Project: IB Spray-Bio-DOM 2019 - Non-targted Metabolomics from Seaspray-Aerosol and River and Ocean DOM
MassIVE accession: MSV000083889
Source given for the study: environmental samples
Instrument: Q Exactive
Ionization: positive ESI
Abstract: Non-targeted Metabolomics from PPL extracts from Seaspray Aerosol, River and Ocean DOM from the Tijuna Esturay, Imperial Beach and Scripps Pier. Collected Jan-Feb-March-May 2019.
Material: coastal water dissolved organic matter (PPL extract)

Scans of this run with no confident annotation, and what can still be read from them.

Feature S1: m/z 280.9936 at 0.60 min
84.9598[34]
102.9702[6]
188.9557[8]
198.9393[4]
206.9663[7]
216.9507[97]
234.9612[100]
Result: Reads as inorganic or metal-containing ion.

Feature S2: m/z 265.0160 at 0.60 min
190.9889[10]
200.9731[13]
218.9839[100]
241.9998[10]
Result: Reads as metal adduct ion.

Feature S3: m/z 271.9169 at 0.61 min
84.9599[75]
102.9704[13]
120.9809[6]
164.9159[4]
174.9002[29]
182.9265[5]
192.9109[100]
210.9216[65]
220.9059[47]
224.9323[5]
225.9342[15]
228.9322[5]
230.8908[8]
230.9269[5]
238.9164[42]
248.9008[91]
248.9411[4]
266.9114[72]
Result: Reads as inorganic or metal-containing ion.

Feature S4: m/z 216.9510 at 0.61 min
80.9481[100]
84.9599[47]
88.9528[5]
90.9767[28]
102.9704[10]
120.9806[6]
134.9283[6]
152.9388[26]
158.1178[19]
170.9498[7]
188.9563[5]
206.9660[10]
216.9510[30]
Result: Reads as inorganic or metal-containing ion.

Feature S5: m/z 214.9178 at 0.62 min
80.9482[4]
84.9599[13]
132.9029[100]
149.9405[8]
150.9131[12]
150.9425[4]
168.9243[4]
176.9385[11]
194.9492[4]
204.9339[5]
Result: Reads as inorganic or metal-containing ion.

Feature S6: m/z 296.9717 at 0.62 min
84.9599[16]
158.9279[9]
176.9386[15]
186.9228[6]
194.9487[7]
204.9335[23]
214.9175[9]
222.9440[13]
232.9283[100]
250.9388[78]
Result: Reads as inorganic or metal-containing ion.

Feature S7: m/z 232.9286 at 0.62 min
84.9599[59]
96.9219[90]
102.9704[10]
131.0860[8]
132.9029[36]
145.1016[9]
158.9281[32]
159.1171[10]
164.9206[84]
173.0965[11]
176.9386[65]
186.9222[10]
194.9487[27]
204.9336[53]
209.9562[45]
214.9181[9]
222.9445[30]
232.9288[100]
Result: Reads as inorganic or metal-containing ion.

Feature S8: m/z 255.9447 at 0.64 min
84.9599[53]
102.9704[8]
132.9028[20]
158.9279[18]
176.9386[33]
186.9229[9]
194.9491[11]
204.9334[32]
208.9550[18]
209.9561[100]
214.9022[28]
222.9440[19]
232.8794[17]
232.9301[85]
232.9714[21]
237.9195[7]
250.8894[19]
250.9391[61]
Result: Reads as inorganic or metal-containing ion.

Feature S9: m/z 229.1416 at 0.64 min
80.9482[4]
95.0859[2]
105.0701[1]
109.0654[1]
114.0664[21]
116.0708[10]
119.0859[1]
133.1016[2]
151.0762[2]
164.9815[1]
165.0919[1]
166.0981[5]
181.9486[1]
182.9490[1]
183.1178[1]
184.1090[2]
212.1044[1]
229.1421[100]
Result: Ion formula probably C10H22NaO4+. This ion alone may not settle the call.

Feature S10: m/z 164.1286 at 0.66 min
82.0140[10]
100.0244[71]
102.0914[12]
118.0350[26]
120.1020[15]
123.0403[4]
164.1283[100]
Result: Ion formula probably C7H18NO3+.

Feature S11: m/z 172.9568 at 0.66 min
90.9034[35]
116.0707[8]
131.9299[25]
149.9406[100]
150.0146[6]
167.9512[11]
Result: Reads as inorganic or metal-containing ion.

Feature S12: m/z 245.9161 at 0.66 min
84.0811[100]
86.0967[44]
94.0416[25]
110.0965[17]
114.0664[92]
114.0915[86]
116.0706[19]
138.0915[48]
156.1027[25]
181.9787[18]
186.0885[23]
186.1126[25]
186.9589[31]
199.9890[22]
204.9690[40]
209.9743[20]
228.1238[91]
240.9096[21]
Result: No formula scored well. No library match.

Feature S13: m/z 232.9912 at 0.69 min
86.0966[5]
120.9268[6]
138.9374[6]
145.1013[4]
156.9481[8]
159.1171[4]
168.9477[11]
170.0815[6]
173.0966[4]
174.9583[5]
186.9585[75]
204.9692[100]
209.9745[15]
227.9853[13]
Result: Reads as inorganic or metal-containing ion.

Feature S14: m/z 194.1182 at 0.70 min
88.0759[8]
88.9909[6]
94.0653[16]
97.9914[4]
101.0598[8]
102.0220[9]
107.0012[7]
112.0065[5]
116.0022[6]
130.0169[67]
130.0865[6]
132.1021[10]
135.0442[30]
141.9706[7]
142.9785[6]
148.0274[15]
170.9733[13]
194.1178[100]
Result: Ion formula probably C11H16NO2+.

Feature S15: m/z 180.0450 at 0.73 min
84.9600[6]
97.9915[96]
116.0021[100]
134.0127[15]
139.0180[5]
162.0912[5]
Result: Probably not a sample metabolite as such: calcium adduct ion, CaC6H10N3O+.

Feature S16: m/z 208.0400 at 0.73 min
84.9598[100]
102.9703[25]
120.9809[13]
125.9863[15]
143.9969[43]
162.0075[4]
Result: Probably not a sample metabolite as such: calcium adduct ion, CaC7H10N3O2+.

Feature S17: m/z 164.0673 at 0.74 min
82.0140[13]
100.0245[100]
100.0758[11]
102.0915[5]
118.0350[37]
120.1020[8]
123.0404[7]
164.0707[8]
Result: Probably not a sample metabolite as such: magnesium adduct ion, MgC6H10N3O+.

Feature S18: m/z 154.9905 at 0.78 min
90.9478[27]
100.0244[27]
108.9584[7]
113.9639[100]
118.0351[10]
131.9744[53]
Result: Probably not a sample metabolite as such: iron adduct ion, FeC4H7N2O+.

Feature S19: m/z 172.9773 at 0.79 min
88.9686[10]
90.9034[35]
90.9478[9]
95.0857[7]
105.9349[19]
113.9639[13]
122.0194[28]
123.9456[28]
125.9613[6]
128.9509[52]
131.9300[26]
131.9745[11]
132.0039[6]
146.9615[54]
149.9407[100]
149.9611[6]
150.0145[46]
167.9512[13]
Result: Reads as inorganic or metal-containing ion.

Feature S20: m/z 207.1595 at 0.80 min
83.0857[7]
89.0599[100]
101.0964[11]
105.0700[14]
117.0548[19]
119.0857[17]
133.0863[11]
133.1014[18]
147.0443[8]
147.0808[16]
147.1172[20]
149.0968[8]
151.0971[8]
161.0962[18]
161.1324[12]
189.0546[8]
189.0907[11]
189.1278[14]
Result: [M+H]+ of C10H22O4; best candidate, uncertain: Triethylene glycol monobutyl ether, CCCCOCCOCCOCCO. Class: Organooxygen compounds.
Fragment ions: 151.0971 = C6H15O4+ (C4H8 lost); 119.0857 = C9H11+ (CH12O4 lost); 105.0700 = C8H9+; 101.0964 = C6H13O+; 89.0599 = C4H9O2+; 83.0857 = C6H11+
Possible structures for C10H22O4 [M+H]+ (probability): Triethylene glycol monobutyl ether, CCCCOCCOCCOCCO (54%); something else (46%)

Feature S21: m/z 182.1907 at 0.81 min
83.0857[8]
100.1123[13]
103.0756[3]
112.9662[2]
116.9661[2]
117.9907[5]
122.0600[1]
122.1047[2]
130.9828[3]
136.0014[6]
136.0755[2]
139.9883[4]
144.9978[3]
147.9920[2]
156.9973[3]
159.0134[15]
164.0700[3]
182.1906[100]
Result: Ion formula probably C12H24N+.

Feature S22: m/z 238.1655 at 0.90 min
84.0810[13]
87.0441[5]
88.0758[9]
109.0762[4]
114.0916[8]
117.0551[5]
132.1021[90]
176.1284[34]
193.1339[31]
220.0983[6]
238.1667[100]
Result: Fragments with one fitting formula: 132.1021 C6H14NO2+, 88.0758 C4H10NO+. No formula scored well. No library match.

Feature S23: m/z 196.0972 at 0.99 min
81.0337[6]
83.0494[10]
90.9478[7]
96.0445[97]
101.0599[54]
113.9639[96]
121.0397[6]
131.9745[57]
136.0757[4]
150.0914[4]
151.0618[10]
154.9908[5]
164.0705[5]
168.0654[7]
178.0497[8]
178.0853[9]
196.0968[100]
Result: Ion formula probably C10H14NO3+.

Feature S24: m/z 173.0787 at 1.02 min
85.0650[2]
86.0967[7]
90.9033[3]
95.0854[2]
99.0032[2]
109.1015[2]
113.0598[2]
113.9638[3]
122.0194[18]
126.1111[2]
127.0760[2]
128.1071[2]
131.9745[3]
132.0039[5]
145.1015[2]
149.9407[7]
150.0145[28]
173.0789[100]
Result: No formula scored well. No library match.

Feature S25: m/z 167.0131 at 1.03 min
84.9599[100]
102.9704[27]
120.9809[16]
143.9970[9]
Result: Reads as inorganic or metal-containing ion.
